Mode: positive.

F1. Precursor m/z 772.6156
strong (>30%): 184.0729
medium (5-30%): 86.0957 [C5H12N+] 87.0964 134.9993 183.0473 185.0754 294.9084 338.3354 357.9779 368.3312 [C26H42N+] 423.0267 424.2911 429.0214 437.1896 438.0822 438.9605 472.1740 577.3979 577.5381 [C41H69O+] 714.5084 715.2153 719.3254
Interpretation: Tentatively the lipid PC O-36:2 (C44H86NO7P, [M+H]+). This scan alone may not settle the call. Elutes at 6.4 min.

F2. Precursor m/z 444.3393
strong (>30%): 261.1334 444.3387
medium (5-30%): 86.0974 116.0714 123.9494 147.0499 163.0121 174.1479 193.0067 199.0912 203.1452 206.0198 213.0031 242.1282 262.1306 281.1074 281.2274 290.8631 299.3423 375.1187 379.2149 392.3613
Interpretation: Low-mass fragments fit 116.0714 C5H10NO2+, 86.0974 C5H12N+. Often a marker: 86.0974 (leucine or isoleucine immonium); isomers are possible. Formula: undetermined. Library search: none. Elutes at 7.9 min.

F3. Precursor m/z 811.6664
strong (>30%): 184.0731
medium (5-30%): 86.0974 [C5H12N+] 95.0836 106.0824 124.9961 134.9987 135.9659 146.9809 151.0176 152.9979 185.0717 186.0798 304.8219 337.2708 607.5595 626.5247 [C37H73NO4P+] 627.5477 [C38H76O4P+] 629.5487 749.5104 750.5108 751.5237 811.6636 [precursor]
Interpretation: Probably SM 42:3;O2, C47H91N2O6P, as [M+H]+. Elutes at 7.6 min.

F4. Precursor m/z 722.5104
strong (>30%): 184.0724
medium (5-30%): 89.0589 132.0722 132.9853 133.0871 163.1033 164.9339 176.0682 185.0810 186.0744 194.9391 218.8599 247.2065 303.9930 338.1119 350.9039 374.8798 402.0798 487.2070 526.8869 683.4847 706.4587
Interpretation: Tentative composition C41H73NO7P+. Elutes at 7.2 min.

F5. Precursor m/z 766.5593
strong (>30%): 184.0721
medium (5-30%): 85.1006 [C6H13+] 103.9537 133.0836 134.9965 161.0029 164.0059 181.0809 185.0737 186.0767 245.1970 247.0649 295.1607 415.8687 501.4297 524.4030 577.5161 [C37H69O4+] 585.4998 [C35H70O4P+] 684.8210 707.4972 762.6008
weak (<5%): 177.1064
Interpretation: Tentatively the lipid PC 32:0;O2 (C40H80NO10P, [M+H]+). Elutes at 7.2 min.

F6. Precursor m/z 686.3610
strong (>30%): 557.2149 613.2734 669.3332 [C34H55O9P2+ loss of NH3] 670.3277 [C33H54NO9P2+ loss of CH4]
medium (5-30%): 119.0872 135.0014 155.1129 158.1111 181.0246 211.2403 227.0467 [C10H12O4P+] 239.0759 353.0568 369.1870 383.2330 [C21H36O4P+] 512.0815 553.2488 [C28H43O7P2+] 558.2147 [C26H40O9P2+•] 600.6620 614.2715 615.3426 643.0053
Interpretation: Tentative composition C34H58NO9P2+. This scan alone may not settle the call. Elutes at 8.5 min.

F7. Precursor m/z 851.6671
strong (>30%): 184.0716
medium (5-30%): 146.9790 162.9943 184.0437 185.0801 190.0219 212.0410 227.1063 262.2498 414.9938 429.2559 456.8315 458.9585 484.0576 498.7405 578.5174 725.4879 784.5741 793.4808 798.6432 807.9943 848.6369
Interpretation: Tentative composition C50H93NO7P+. The selected precursor is its M+1 isotope peak. Elutes at 8.0 min.

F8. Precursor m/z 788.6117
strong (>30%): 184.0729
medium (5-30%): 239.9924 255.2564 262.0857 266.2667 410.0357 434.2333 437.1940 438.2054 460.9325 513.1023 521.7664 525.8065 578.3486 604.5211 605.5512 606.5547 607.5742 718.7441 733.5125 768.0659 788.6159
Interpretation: Tentative composition C44H85NO8P+. The selected precursor is its M+2 isotope peak. Elutes at 6.2 min.

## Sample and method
Species: Homo sapiens
MS platform: maXis
Study design: Cross-sectional and some longitudinal sputum samples from adult patients were profiled by untargeted LC-MS/MS to relate sputum metabolome to disease severity and microbiome. Samples were extracted with ethyl acetate/methanol and with ethanol.
Sample metadata: material: mouth rinse; method: C18 reversed-phase, positive ESI, maXis qTOF
Project: Cross Sectional CF Sputum Samples
Keywords: cystic fibrosis, sputum
